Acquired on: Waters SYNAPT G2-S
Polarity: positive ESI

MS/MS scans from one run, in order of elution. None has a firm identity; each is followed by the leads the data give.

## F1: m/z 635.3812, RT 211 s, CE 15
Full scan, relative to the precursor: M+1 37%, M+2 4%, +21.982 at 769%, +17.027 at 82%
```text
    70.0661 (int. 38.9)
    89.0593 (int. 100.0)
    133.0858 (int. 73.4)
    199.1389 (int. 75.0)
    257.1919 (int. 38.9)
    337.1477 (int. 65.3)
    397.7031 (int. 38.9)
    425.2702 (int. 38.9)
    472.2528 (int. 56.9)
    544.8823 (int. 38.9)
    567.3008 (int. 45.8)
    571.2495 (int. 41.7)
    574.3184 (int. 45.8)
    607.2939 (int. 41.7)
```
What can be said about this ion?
Unassigned.

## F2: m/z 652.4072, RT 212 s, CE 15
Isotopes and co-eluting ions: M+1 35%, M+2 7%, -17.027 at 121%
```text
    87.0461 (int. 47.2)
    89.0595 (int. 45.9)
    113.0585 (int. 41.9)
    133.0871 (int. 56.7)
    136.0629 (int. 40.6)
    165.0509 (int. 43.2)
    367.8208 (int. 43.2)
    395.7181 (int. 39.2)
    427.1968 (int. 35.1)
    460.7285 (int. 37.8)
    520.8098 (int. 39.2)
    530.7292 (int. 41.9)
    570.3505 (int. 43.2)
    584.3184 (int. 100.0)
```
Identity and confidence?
Tentative composition C28H62NO15+. This scan alone may not settle the call. Some main peaks are unassigned, so the spectrum may be mixed.

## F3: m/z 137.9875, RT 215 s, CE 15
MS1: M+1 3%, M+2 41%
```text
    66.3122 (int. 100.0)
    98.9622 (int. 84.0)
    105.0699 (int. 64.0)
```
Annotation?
Reads as inorganic or metal-containing ion. This scan alone may not settle the call. Confidence 0.78.

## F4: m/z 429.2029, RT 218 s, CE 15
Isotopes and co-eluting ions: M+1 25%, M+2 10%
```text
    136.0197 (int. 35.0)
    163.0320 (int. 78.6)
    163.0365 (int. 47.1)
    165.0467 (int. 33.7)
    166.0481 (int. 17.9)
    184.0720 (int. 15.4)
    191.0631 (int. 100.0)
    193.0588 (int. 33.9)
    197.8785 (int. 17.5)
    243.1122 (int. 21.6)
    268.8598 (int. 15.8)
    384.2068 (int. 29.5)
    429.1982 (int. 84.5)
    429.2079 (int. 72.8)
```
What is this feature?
Not annotated.

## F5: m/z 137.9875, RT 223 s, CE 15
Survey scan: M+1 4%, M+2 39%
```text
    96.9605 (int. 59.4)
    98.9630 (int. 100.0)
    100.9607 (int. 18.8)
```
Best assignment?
Reads as inorganic or metal-containing ion. This scan alone may not settle the call. Confidence 0.78.

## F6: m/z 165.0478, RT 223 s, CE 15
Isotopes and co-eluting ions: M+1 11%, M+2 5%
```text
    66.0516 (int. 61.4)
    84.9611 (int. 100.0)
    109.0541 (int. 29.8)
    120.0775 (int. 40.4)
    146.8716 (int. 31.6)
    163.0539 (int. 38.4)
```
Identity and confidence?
Tentative composition C8H9N2S+. This scan alone may not settle the call. Some main peaks are unassigned, so the spectrum may be mixed.

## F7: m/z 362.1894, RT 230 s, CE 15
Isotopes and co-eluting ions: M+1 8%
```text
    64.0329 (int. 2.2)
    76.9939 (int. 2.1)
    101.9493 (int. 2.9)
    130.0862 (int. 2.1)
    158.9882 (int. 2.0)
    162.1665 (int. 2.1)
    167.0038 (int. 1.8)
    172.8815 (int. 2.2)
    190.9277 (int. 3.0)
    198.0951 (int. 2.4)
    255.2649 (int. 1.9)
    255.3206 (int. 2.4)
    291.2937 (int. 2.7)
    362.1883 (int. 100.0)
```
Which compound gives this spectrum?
Reads as multiply charged ion. This ion alone may not settle the call. Confidence 0.90.

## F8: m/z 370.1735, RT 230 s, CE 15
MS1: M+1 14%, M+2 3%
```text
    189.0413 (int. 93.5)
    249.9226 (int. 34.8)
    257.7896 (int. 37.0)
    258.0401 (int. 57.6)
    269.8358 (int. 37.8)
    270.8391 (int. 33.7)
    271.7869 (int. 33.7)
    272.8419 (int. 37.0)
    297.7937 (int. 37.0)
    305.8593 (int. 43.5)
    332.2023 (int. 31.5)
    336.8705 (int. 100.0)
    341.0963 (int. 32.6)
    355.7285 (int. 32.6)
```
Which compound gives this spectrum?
Reads as multiply charged ion. This ion alone may not settle the call. Confidence 0.90.

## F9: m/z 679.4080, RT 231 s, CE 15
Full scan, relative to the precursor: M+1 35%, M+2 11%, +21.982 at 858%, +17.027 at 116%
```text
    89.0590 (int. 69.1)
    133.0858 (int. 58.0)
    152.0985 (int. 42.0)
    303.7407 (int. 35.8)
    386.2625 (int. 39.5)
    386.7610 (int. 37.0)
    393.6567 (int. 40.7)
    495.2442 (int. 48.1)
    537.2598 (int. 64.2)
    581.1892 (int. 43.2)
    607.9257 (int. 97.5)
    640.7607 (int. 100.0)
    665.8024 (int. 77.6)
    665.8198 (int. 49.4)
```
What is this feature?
Tentative composition C30H63O16+. This scan alone may not settle the call. Some main peaks are unassigned, so the spectrum may be mixed.

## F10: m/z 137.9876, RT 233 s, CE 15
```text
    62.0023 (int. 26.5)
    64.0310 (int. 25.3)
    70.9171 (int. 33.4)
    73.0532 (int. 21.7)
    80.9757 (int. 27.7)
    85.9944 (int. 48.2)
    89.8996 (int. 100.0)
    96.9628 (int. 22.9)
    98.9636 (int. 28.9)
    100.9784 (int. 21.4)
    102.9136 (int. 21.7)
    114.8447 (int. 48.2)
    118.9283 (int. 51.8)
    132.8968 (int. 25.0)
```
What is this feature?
Reads as inorganic or metal-containing ion. This scan alone may not settle the call. Confidence 0.78.

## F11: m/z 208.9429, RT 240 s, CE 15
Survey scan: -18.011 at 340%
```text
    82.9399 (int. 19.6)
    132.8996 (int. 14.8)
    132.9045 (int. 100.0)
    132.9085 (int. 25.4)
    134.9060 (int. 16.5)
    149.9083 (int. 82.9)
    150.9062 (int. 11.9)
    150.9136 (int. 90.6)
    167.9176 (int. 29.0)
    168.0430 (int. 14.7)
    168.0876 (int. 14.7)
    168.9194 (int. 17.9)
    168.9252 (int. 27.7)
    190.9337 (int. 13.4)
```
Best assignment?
Reads as inorganic or metal-containing ion. This scan alone may not settle the call. Confidence 0.78.

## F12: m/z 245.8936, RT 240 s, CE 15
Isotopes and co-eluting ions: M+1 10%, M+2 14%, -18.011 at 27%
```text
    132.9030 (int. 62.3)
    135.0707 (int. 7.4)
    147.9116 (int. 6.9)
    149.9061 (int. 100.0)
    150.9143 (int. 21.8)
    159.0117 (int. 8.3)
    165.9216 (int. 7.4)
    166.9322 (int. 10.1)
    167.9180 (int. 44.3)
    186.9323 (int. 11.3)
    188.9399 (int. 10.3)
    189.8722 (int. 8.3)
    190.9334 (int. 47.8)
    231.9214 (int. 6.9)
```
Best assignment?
Reads as inorganic or metal-containing ion. Confidence 0.80.

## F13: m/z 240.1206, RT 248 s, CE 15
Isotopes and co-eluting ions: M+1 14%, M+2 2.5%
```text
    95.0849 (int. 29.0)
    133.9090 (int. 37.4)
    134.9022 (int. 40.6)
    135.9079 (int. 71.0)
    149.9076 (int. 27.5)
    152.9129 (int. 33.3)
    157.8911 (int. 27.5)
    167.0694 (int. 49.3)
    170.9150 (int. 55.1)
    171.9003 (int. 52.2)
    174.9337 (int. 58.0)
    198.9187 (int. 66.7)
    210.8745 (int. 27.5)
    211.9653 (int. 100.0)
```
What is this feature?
Not annotated.

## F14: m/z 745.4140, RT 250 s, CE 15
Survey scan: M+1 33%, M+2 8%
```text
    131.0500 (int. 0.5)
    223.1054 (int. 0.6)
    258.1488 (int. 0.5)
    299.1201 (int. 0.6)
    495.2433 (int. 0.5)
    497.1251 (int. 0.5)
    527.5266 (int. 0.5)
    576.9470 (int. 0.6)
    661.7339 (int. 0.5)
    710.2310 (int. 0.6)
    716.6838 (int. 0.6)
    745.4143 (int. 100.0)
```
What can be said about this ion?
Tentative composition C32H66NaO17+. This ion alone may not settle the call.

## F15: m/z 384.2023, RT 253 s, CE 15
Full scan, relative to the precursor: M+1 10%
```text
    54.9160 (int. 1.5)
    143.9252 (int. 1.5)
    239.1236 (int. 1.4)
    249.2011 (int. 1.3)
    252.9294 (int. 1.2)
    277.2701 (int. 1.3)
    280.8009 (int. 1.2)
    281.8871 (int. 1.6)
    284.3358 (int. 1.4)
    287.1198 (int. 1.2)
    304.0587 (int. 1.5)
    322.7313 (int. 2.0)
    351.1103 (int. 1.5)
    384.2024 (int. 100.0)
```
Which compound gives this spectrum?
Reads as multiply charged ion. This ion alone may not settle the call. Confidence 0.90.

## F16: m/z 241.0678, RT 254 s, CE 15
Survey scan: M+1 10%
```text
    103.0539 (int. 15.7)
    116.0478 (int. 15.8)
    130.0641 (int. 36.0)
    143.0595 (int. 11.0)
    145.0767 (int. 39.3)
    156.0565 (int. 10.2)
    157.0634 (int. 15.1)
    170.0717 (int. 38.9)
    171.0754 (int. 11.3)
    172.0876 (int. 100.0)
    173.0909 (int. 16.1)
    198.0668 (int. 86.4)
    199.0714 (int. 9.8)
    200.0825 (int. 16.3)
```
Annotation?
Not annotated.

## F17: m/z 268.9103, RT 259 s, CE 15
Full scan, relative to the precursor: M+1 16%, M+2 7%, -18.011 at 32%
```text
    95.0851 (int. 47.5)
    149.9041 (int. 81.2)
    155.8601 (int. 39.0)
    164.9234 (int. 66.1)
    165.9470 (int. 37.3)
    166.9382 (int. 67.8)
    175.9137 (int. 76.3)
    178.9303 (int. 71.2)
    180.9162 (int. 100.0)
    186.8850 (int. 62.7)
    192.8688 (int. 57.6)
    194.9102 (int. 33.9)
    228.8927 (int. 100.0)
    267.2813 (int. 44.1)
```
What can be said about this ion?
Precursor loses C2H2O3 to 194.9102.

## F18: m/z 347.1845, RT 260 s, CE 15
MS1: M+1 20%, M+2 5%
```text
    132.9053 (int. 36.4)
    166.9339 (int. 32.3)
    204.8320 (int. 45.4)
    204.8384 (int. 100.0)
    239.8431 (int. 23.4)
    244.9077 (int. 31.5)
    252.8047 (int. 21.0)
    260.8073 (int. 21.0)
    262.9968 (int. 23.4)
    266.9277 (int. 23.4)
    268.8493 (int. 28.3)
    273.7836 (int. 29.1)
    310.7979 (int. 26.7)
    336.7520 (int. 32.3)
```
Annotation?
Ion formula C20H27O5+; adduct and structure open. This scan alone may not settle the call. Some main peaks are unassigned, so the spectrum may be mixed.

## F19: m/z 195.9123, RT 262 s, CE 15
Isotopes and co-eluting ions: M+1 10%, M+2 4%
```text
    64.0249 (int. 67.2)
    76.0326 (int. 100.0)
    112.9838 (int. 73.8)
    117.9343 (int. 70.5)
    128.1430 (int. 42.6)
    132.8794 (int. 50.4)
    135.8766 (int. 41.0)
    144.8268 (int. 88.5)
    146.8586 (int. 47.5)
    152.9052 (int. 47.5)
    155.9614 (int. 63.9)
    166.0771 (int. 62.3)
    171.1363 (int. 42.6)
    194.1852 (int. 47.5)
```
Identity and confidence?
Reads as inorganic or metal-containing ion. This scan alone may not settle the call. Confidence 0.77.

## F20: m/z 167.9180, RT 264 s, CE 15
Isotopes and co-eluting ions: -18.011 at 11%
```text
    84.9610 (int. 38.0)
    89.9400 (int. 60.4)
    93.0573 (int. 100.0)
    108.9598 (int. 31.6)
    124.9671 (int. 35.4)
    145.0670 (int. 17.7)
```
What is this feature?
Reads as inorganic or metal-containing ion. This scan alone may not settle the call. Confidence 0.78.

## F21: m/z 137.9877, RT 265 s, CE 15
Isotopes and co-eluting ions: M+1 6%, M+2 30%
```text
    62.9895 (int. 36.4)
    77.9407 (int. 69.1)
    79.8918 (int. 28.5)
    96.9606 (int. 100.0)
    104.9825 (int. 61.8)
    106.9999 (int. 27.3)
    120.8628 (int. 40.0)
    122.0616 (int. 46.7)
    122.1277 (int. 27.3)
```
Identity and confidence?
Reads as inorganic or metal-containing ion. This scan alone may not settle the call. Confidence 0.78.

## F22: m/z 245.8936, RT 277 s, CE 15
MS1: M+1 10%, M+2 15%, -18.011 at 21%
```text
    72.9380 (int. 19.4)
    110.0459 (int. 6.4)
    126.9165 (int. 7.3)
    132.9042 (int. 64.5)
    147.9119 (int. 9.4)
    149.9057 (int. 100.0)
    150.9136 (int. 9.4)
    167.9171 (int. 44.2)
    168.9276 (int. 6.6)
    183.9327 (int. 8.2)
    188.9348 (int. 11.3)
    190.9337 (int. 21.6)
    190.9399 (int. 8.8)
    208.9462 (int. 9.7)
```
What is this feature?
Reads as inorganic or metal-containing ion. Confidence 0.80.

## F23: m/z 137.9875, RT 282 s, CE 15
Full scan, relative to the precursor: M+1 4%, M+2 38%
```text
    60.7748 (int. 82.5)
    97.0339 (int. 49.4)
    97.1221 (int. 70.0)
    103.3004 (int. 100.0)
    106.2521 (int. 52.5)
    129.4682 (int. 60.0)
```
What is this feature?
Reads as inorganic or metal-containing ion. This scan alone may not settle the call. Confidence 0.78.

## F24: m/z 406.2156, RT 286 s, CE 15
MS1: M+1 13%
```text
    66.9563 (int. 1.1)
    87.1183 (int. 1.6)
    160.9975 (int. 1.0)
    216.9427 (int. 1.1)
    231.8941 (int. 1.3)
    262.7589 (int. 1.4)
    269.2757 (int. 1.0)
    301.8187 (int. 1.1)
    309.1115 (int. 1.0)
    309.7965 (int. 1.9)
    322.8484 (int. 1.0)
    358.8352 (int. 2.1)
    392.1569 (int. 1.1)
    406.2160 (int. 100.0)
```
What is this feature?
Reads as multiply charged ion. This ion alone may not settle the call. Confidence 0.90.

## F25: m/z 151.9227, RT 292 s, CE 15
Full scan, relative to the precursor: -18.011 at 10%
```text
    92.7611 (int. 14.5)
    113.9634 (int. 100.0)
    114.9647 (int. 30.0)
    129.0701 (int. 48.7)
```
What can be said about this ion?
Reads as inorganic or metal-containing ion. This scan alone may not settle the call. Confidence 0.71.

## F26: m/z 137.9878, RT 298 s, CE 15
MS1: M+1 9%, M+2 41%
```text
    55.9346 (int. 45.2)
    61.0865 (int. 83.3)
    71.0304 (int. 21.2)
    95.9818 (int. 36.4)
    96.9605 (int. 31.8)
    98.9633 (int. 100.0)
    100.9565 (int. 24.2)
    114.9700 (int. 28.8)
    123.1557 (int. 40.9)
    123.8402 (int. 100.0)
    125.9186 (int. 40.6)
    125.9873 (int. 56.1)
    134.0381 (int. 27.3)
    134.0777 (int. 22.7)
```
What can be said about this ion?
Reads as inorganic or metal-containing ion. This scan alone may not settle the call. Confidence 0.78.

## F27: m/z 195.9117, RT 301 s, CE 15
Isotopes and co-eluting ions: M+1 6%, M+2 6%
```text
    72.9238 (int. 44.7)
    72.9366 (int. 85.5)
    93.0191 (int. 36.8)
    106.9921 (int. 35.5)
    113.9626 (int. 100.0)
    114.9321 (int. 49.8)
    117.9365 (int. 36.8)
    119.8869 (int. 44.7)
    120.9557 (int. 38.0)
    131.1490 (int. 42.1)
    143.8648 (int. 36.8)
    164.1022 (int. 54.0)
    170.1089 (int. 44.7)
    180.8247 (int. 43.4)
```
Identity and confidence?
Reads as inorganic or metal-containing ion. This scan alone may not settle the call. Confidence 0.78.

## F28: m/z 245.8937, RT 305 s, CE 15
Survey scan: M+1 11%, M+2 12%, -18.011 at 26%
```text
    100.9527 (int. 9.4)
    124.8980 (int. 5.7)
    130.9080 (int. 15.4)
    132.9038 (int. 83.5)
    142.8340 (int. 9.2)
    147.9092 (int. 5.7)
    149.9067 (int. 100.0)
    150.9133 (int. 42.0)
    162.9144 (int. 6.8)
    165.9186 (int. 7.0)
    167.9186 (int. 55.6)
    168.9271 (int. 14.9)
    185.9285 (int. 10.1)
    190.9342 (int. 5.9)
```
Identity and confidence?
Reads as inorganic or metal-containing ion. Confidence 0.80.

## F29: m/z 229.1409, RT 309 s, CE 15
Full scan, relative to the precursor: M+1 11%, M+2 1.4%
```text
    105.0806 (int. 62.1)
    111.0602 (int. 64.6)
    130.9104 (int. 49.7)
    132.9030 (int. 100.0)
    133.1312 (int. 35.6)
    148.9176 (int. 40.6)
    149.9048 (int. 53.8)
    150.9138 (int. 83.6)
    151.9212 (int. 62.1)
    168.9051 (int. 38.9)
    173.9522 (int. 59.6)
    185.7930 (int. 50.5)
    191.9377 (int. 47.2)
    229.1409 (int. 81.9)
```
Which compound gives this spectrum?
Not annotated.
